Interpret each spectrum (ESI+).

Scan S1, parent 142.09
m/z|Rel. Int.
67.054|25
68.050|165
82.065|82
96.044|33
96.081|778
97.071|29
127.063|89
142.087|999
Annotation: No formula scored well. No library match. Elutes at 555 s.

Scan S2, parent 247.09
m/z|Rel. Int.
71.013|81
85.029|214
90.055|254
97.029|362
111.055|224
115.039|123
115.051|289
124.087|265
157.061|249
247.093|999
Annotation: Fragments with one fitting formula: 124.087 C6H10N3+, 111.055 C5H7N2O+, 90.055 C3H8NO2+. No formula scored well. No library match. Elutes at 557 s.

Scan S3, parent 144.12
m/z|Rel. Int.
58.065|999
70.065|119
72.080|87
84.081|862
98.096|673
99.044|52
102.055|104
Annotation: No formula scored well. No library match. Elutes at 559 s.

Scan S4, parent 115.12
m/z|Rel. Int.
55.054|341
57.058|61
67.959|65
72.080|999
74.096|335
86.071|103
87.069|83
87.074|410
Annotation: No formula scored well. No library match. Elutes at 550 s.

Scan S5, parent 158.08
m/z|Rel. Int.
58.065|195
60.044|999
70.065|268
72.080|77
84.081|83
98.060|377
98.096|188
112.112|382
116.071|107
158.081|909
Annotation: Fragments with one fitting formula: 98.060 C5H8NO+, 70.065 C4H8N+, 60.044 C2H6NO+. Often a marker: 70.065 (proline immonium); isomers are possible. No formula scored well. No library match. Elutes at 532 s.

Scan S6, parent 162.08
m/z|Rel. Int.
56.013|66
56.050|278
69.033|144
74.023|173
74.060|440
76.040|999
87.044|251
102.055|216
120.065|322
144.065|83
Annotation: Fragments with one fitting formula: 56.050 C3H6N+. No formula scored well. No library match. Elutes at 540 s.

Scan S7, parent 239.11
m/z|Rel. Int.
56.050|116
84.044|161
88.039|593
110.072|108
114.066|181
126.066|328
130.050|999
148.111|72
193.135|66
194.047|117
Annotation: Fragments with one fitting formula: 130.050 C5H8NO3+, 126.066 C5H8N3O+, 88.039 C3H6NO2+. No formula scored well. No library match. Elutes at 552 s.

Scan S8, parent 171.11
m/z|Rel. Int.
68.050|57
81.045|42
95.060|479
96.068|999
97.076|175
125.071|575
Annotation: Fragments with one fitting formula: 97.076 C5H9N2+, 95.060 C5H7N2+. No formula scored well. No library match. Elutes at 525 s.

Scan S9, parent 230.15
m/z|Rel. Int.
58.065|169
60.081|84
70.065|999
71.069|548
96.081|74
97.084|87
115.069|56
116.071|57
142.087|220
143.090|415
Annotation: Fragments with one fitting formula: 142.087 C7H12NO2+, 70.065 C4H8N+, 58.065 C3H8N+. Often a marker: 70.065 (proline immonium); isomers are possible. No formula scored well. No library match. Elutes at 539 s.

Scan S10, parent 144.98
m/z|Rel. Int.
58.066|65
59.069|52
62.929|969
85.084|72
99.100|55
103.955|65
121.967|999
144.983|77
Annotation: Likely inorganic or metal-containing ion. A better scan would help confirm this. Elutes at 557 s.

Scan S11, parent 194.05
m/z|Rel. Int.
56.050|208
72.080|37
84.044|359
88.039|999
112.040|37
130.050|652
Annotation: Fragments with one fitting formula: 130.050 C5H8NO3+, 88.039 C3H6NO2+, 84.044 C4H6NO+. Often a marker: 84.044 (glutamate or glutamine fragment); isomers are possible. No formula scored well. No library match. Elutes at 548 s.

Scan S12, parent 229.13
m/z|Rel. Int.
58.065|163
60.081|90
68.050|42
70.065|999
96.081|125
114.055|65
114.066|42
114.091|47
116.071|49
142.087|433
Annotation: Fragments with one fitting formula: 142.087 C7H12NO2+, 70.065 C4H8N+, 58.065 C3H8N+. Often a marker: 70.065 (proline immonium); isomers are possible. No formula scored well. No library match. Elutes at 535 s.

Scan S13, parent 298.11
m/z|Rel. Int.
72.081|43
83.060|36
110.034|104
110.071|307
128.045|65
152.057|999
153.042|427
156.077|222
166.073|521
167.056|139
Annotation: Fragments with one fitting formula: 166.073 C6H8N5O+, 110.034 C4H4N3O+. No formula scored well. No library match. Elutes at 528 s.

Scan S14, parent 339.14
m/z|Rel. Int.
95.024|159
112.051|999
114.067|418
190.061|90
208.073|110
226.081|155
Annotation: Fragments with one fitting formula: 112.051 C4H6N3O+, 95.024 C4H3N2O+. No formula scored well. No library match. Elutes at 534 s.

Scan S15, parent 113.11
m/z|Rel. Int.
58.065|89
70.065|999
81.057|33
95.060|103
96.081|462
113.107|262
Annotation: No formula scored well. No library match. Elutes at 537 s.

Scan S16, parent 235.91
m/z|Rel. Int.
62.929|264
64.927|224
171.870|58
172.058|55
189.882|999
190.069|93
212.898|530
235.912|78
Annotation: Likely inorganic or metal-containing ion. Elutes at 544 s.

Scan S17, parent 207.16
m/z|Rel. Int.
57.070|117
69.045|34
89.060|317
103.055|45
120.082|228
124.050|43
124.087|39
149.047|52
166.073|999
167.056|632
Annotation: Fragments with one fitting formula: 120.082 C8H10N+, 89.060 C4H9O2+, 57.070 C4H9+. Often a marker: 120.082 (phenylalanine immonium), 89.060 (polyethylene glycol unit); isomers are possible. No formula scored well. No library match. Elutes at 533 s.

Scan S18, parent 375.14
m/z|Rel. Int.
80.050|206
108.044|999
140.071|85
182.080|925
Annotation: Fragments with one fitting formula: 140.071 C7H10NO2+, 80.050 C5H6N+. No formula scored well. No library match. Elutes at 542 s.

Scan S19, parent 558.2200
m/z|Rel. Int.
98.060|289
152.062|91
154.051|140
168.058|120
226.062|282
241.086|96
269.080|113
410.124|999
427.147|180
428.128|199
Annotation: Fragments with one fitting formula: 154.051 C7H8NO3+, 98.060 C5H8NO+. No formula scored well. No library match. Elutes at 543 s.

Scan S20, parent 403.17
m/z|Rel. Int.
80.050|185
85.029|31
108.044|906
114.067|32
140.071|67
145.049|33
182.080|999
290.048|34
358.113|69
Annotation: Fragments with one fitting formula: 140.071 C7H10NO2+, 80.050 C5H6N+. No formula scored well. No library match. Elutes at 551 s.

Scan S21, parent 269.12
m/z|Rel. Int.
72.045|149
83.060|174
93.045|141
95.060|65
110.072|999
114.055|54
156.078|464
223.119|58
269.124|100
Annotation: Fragments with one fitting formula: 95.060 C5H7N2+, 83.060 C4H7N2+. No formula scored well. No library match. Elutes at 526 s.

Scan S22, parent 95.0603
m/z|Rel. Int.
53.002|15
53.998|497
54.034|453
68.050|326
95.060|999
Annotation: Fragments with one fitting formula: 68.050 C4H6N+, 54.034 C3H4N+. No formula scored well. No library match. Elutes at 526 s.

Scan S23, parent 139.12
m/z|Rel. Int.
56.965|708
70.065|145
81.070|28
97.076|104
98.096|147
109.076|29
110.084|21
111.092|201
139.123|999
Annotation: No formula scored well. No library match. Elutes at 548 s.

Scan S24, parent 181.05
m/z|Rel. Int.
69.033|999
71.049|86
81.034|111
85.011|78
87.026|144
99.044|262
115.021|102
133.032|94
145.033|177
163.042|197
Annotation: Fragments with one fitting formula: 81.034 C5H5O+, 71.049 C4H7O+, 69.033 C4H5O+. No formula scored well. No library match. Elutes at 553 s.

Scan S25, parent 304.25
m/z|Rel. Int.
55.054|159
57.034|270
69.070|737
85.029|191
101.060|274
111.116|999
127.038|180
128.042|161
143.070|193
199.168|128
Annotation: Fragments with one fitting formula: 111.116 C8H15+, 101.060 C5H9O2+, 69.070 C5H9+. No formula scored well. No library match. Elutes at 546 s.

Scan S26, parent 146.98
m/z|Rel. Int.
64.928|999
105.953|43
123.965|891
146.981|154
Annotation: Likely inorganic or metal-containing ion. Elutes at 542 s.

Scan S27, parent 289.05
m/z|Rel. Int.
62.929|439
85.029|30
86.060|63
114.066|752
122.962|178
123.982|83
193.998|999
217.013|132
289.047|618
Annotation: Fragments with one fitting formula: 86.060 C4H8NO+. No formula scored well. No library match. Elutes at 555 s.

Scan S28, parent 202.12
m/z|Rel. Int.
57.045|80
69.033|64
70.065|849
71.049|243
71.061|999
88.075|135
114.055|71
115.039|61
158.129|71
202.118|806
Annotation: Fragments with one fitting formula: 71.061 C3H7N2+, 71.049 C4H7O+, 70.065 C4H8N+. Often a marker: 70.065 (proline immonium); isomers are possible. No formula scored well. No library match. Elutes at 556 s.

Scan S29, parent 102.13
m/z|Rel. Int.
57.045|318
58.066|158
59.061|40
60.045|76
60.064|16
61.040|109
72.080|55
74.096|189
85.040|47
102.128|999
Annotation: Fragments with one fitting formula: 58.066 C3H8N+. No formula scored well. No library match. Elutes at 559 s.

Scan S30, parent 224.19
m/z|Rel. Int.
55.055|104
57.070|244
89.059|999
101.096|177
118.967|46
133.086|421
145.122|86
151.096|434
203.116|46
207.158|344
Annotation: No formula scored well. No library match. Elutes at 544 s.

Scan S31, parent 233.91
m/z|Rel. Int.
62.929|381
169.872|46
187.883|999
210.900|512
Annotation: Likely inorganic or metal-containing ion. Elutes at 546 s.

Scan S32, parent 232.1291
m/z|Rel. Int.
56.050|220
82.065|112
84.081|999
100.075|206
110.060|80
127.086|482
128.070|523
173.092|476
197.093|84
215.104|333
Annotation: Fragments with one fitting formula: 173.092 C7H13N2O3+, 84.081 C5H10N+, 56.050 C3H6N+. Often a marker: 84.081 (lysine or pipecolate immonium); isomers are possible. No formula scored well. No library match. Elutes at 559 s.

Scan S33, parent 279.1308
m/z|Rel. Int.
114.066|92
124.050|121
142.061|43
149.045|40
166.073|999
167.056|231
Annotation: Fragments with one fitting formula: 114.066 C4H8N3O+. No formula scored well. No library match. Elutes at 540 s.

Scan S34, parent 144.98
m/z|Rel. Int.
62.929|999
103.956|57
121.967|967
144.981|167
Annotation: Likely inorganic or metal-containing ion. Elutes at 540 s.

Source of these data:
Organism or sample type: Homo sapiens
MS platform: Q Exactive
Sample: material: urine; clinical group: resistant hypertension patients; extract: chloroform/methanol/water (1:3:1); smoking: NonSmoker; method: pHILIC, Q Exactive, positive mode MS/MS
Dataset: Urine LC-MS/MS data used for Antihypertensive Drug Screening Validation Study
